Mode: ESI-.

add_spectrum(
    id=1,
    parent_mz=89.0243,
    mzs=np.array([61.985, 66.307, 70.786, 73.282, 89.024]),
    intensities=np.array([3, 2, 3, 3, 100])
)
Ion formula probably C3H5O3-. This scan alone may not settle the call. Eluted at 13.2 min. CE 35.

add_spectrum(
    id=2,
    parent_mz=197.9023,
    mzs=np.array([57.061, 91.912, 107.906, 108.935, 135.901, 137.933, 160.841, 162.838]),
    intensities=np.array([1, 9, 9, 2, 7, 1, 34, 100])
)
Likely inorganic or metal-containing ion. The spectrum may be mixed. Eluted at 13.2 min. CE 35.

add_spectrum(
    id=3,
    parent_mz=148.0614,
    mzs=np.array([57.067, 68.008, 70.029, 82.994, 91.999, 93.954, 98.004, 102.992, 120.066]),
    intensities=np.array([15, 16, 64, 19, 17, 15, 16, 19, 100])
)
Ion C5H10NO4-, likely [M-H]- of C5H11NO4; structure open. This scan alone may not settle the call. Eluted at 13.2 min. CE 35.
Structure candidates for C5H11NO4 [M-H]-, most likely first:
- N-[1,3-dihydroxy-2-(hydroxymethyl)propan-2-yl]formamide, O=CNC(CO)(CO)CO (44%)
- N-(2,3,4-trihydroxybutyl)formamide, O=CNCC(O)C(O)CO (4%)
- N-(1,3,4-trihydroxybutan-2-yl)formamide, O=CNC(CO)C(O)CO (3%)
- none of these (49%)

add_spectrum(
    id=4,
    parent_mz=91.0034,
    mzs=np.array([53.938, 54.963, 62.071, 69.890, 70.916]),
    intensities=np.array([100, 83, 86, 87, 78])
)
Likely inorganic or metal-containing ion. Eluted at 13.2 min. CE 35.

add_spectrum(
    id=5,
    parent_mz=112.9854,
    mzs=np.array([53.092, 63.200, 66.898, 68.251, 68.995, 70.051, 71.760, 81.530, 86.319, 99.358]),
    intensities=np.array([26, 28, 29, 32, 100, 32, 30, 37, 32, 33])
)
Tentatively Trifluoroacetic acid, O=C(O)C(F)(F)F (C2HF3O2, [M-H]-). Much of the strong signal is not assigned to this ion. Eluted at 13.3 min. CE 35.

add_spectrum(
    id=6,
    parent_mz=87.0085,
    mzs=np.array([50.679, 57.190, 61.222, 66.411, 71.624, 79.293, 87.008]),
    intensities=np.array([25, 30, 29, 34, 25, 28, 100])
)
Ion formula probably C3H3O3-. May be an in-source fragment. Much of the strong signal is not assigned to this ion. Eluted at 13.3 min. CE 35.

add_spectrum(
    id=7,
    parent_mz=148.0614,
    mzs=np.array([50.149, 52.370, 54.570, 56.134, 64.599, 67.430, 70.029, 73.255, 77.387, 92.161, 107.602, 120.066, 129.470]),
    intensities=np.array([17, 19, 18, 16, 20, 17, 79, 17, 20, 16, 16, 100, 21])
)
Ion formula probably C5H10NO4-. Much of the strong signal is not assigned to this ion. Eluted at 13.3 min. CE 35.

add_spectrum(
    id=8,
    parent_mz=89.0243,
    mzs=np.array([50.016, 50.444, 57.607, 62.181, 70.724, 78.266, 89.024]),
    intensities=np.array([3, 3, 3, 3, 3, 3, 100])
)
Ion formula probably C3H5O3-. This scan alone may not settle the call. Eluted at 13.3 min. CE 35.

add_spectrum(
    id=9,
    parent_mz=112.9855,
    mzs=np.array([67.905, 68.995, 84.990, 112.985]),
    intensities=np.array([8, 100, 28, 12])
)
Tentatively Trifluoroacetic acid, O=C(O)C(F)(F)F (C2HF3O2, [M-H]-). Class: Carboxylic acids and derivatives. Eluted at 13.3 min. CE 35.
Structure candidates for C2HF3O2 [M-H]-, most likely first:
- Trifluoroacetic acid, O=C(O)C(F)(F)F (51%)
- 2,2-difluoro-2-hydroxyacetyl fluoride, O=C(F)C(O)(F)F (18%)
- fluoro 2,2-difluoroacetate, O=C(OF)C(F)F (3%)
- none of these (28%)

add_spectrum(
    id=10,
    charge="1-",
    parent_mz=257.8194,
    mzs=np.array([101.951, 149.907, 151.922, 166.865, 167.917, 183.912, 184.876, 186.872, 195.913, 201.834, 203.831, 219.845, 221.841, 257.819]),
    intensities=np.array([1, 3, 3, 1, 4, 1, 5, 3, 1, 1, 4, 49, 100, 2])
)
Likely inorganic or metal-containing ion. Eluted at 13.3 min. CE 35.

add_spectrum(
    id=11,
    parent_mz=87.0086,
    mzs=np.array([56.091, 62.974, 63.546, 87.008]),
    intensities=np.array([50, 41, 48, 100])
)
Ion formula probably C3H3O3-. May be an in-source fragment. Much of the strong signal is not assigned to this ion. Eluted at 13.3 min. CE 35.

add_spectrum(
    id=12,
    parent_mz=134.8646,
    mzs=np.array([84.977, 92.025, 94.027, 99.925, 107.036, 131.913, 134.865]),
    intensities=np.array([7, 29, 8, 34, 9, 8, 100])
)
Likely inorganic or metal-containing ion. This scan alone may not settle the call. The spectrum may be mixed. Eluted at 13.4 min. CE 35.

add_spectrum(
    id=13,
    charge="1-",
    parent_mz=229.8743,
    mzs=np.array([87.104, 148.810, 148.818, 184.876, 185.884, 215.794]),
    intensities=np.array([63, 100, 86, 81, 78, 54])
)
Likely inorganic or metal-containing ion. Eluted at 13.4 min. CE 35.

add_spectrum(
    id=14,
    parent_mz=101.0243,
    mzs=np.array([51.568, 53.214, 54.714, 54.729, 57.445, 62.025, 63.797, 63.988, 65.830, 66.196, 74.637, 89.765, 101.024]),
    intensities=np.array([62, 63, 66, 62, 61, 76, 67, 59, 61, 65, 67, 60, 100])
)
Ion formula C4H5O3-; adduct and structure open. This scan alone may not settle the call. Much of the strong signal is not assigned to this ion. The spectrum may be mixed. Eluted at 13.4 min. CE 35.

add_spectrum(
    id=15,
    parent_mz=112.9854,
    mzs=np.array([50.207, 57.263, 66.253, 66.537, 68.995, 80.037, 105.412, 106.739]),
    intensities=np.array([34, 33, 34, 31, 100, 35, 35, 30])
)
Ion formula C2F3O2-; adduct and structure open. This scan alone may not settle the call. Much of the strong signal is not assigned to this ion. Eluted at 13.4 min. CE 35.

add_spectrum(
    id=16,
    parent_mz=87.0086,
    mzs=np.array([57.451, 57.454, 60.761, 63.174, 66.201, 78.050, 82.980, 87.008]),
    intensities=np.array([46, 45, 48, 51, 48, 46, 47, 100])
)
Ion formula probably C3H3O3-. May be an in-source fragment. Much of the strong signal is not assigned to this ion. Eluted at 13.4 min. CE 35.

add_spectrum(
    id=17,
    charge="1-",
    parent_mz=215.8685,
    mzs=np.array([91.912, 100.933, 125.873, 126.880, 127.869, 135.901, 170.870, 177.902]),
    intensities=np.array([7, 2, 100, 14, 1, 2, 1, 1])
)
Likely inorganic or metal-containing ion. Eluted at 13.5 min. CE 35.

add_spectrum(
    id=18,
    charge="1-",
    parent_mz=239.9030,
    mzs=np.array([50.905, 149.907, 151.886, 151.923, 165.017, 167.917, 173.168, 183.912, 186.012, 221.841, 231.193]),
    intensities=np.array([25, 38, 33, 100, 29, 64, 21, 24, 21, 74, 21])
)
Likely inorganic or metal-containing ion. Eluted at 13.5 min. CE 35.

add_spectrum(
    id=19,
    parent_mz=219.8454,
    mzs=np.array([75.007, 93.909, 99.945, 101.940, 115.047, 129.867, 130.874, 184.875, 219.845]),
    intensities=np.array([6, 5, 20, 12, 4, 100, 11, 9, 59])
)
Likely inorganic or metal-containing ion. Eluted at 13.5 min. CE 35.

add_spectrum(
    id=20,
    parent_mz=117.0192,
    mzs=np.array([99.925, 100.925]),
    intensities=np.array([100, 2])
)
Ion C4H5O4-, likely [M-H]- of C4H6O4; structure open. The spectrum may be mixed. Eluted at 13.5 min. CE 35.

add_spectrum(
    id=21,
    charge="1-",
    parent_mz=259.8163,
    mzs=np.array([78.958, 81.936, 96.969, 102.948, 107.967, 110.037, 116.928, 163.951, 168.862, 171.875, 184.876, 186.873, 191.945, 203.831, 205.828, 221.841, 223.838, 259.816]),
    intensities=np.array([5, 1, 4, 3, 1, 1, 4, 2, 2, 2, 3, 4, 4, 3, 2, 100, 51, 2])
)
Likely inorganic or metal-containing ion. Eluted at 13.5 min. CE 35.

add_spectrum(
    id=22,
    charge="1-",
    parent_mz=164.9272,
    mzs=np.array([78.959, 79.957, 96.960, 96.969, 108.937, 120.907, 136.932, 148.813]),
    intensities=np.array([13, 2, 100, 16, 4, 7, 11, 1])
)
Likely inorganic or metal-containing ion. The spectrum may be mixed. Eluted at 13.5 min. CE 35.

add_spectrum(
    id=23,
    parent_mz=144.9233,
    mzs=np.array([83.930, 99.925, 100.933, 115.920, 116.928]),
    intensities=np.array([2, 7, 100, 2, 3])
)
Likely inorganic or metal-containing ion. Eluted at 13.5 min. CE 35.

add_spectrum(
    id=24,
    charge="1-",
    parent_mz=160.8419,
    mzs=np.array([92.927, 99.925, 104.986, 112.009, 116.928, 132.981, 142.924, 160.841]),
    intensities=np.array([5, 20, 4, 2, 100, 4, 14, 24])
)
Likely inorganic or metal-containing ion. This scan alone may not settle the call. The spectrum may be mixed. Eluted at 13.5 min. CE 35.

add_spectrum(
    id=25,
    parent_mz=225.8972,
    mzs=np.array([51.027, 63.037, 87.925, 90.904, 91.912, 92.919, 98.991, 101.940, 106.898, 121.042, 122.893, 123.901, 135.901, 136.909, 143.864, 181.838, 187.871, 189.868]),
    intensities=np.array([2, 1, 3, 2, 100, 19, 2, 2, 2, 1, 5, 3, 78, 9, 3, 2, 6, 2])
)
Likely inorganic or metal-containing ion. Eluted at 13.5 min. CE 35.

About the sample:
Sample origin: Homo sapiens
MS platform: Thermo Fusion Tribrid Orbitrap
Study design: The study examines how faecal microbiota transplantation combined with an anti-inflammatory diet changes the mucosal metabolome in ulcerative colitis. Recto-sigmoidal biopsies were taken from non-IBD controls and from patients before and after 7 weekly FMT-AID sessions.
This injection: clinical group: ulcerative colitis; treatment: after FMT-AID; material: colon biopsy; factor: Post-FMT; chromatography: Reversed phase; ACQUITY UPLC CSH C18 (100 x 1 mm, 1.7 um)
Dataset: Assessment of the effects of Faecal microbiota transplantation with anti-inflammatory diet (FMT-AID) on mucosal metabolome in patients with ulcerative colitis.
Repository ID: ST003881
